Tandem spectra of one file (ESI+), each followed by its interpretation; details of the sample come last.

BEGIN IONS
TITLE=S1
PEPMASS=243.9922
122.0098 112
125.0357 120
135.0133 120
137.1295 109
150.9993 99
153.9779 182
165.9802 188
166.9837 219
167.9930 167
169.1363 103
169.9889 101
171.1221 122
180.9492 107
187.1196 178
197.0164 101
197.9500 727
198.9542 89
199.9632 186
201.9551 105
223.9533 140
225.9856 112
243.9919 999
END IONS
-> Ion formula probably C9H10NOS3+. RT = 6.3 min

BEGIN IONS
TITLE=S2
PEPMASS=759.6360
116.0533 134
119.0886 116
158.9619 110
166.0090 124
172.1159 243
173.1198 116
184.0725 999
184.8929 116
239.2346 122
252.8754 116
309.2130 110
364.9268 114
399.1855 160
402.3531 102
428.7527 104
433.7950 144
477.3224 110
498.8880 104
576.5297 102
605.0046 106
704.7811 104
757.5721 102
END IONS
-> Tentatively the lipid SM 38:1;O2 (C43H87N2O6P, [M+H]+). RT = 12.5 min

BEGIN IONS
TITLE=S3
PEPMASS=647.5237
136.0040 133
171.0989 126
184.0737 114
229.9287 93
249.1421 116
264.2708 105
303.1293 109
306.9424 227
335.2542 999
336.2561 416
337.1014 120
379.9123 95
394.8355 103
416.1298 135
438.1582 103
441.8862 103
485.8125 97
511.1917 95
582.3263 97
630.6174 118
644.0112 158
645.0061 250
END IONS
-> Ion formula probably C38H72NaO6+. This ion alone may not settle the call. Much of the strong signal is not assigned to this ion. RT = 12.2 min

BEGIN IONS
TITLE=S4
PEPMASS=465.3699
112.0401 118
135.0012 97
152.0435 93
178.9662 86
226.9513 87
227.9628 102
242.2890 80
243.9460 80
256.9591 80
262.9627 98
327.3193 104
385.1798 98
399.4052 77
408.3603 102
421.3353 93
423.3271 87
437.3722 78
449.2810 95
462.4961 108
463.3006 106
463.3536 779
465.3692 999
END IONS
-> Neutral losses: CO to 437.3722. Small ions: 112.0401 C5H6NO2+. RT = 14.0 min

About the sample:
Organism: Lactobacillus fermentum
MS platform: maXis
Sample metadata: material: biofilm extract
Study: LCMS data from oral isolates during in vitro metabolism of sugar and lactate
